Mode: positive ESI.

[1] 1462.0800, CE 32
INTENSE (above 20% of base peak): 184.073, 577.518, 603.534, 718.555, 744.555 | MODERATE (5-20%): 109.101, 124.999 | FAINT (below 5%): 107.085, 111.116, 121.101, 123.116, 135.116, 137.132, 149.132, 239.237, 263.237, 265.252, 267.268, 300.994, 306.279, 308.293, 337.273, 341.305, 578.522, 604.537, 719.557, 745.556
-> Ion formula C78H156N2NaO16P2+; adduct and structure open. Another ion of the same compound would help confirm this. Much of the strong signal is not assigned to this ion. RT = 8.9 min

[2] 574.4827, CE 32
INTENSE (above 20% of base peak): 81.070 [C6H9+], 93.070 [C7H9+], 107.085 [C8H11+], 121.101, 165.127 [C11H17O+], 191.143 [C13H19O+] | MODERATE (5-20%): 55.054 [C4H7+], 67.054 [C5H7+], 69.070 [C5H9+], 79.054 [C6H7+], 83.085 [C6H11+], 91.054 [C7H7+], 95.049 [C6H7O+], 95.085 [C7H11+], 105.070 [C8H9+], 109.065 [C7H9O+], 109.101 [C8H13+], 119.085 [C9H11+], 123.080, 135.080 [C9H11O+], 135.116 [C10H15+], 137.096 [C9H13O+], 145.101 [C11H13+], 161.096 [C11H13O+], 163.112 [C11H15O+], 193.159 [C13H21O+], 220.145, 301.216 [C20H29O2+]
-> Ion formula probably C36H64NO4+. Confidence 0.54. RT = 8.9 min

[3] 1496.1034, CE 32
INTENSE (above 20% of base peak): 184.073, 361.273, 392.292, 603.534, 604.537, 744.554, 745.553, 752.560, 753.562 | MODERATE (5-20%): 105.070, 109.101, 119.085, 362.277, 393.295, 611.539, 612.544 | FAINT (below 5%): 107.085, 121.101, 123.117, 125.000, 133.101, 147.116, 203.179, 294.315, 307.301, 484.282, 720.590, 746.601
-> Fragments with one fitting formula: 119.085 C9H11+, 109.101 C8H13+, 105.070 C8H9+. RT = 8.9 min

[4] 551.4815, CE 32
INTENSE (above 20% of base peak): 267.210 [C20H27+], 551.483 [C38H63O2+ precursor] | MODERATE (5-20%): 69.070 [C5H9+], 119.085 [C9H11+], 145.101 [C11H13+], 157.101 [C12H13+], 169.101 [C13H13+], 171.116 [C13H15+], 183.116 [C14H15+], 185.132 [C14H17+], 197.132 [C15H17+], 211.148 [C16H19+], 268.214 | FAINT (below 5%): 55.054, 81.070 [C6H9+], 83.085, 93.070, 95.085 [C7H11+], 105.070 [C8H9+], 109.101, 123.117, 143.085, 155.085, 159.116, 173.132 [C13H17+], 182.108, 196.125, 225.164
-> Ion formula probably C38H63O2+. Confidence 0.55. RT = 8.9 min.
Chance of each structure for C38H62O2 [M+H]+: CCCCCCCCCCCCCCCCCC(=O)OCC=C(C)C=CC=C(C)C=CC1=C(C)C=CCC1(C)C (in silico) 18%; something else 82%

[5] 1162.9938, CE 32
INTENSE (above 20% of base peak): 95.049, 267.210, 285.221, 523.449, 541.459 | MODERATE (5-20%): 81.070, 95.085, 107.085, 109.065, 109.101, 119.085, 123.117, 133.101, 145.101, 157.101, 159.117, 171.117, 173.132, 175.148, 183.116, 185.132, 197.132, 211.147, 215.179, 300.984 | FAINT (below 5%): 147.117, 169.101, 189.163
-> Fragments with one fitting formula: 173.132 C13H17+, 171.117 C13H15+, 159.117 C12H15+, 157.101 C12H13+, 145.101 C11H13+, 133.101 C10H13+, 119.085 C9H11+, 109.101 C8H13+, 107.085 C8H11+, 95.085 C7H11+, 81.070 C6H9+. RT = 8.9 min

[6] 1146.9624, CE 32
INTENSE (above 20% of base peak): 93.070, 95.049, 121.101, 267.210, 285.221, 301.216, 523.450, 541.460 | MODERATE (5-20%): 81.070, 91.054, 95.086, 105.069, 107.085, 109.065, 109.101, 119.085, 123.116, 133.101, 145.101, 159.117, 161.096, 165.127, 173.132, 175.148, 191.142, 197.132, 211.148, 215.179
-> Fragments with one fitting formula: 173.132 C13H17+, 159.117 C12H15+, 145.101 C11H13+, 133.101 C10H13+, 119.085 C9H11+, 109.101 C8H13+, 107.085 C8H11+, 105.069 C8H9+, 95.086 C7H11+, 93.070 C7H9+, 91.054 C7H7+, 81.070 C6H9+. RT = 8.9 min

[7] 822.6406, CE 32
INTENSE (above 20% of base peak): 184.073 [C5H15NO4P+], 681.579, 822.633 [C48H89NO7P+ precursor] | MODERATE (5-20%): 57.070 [C4H9+], 67.054 [C5H7+], 71.085 [C5H11+], 79.054 [C6H7+], 81.070 [C6H9+], 86.096 [C5H12N+], 91.054 [C7H7+], 93.070 [C7H9+], 95.085 [C7H11+], 125.000 [C2H6O4P+], 680.570, 682.582 | FAINT (below 5%): 60.081, 69.070, 83.085, 85.101 [C6H13+], 97.101, 105.070 [C8H9+], 107.085, 109.101 [C8H13+], 117.070, 119.085, 131.085, 145.101, 679.567
-> Likely the lipid PC O-40:5 (C48H88NO7P, [M+H]+). Confidence 0.74. The spectrum may be mixed. RT = 8.9 min

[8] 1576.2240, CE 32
INTENSE (above 20% of base peak): 184.073 [C5H15NO4P+], 1576.221 [C88H173N2O16P2+ precursor] | MODERATE (5-20%): 124.999 [C2H6O4P+], 788.617 | FAINT (below 5%): 175.129, 198.088
-> Lipid PC 36:1 (C44H86NO8P, [2M+H]+); chains and positions are not fixed. Another ion of the same compound would help confirm this. Confidence 0.90. RT = 8.9 min

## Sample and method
Source: Mus musculus
Instrument: Thermo Q Exactive HF hybrid Orbitrap
This injection: medium: standard chow diet; material: liver
Data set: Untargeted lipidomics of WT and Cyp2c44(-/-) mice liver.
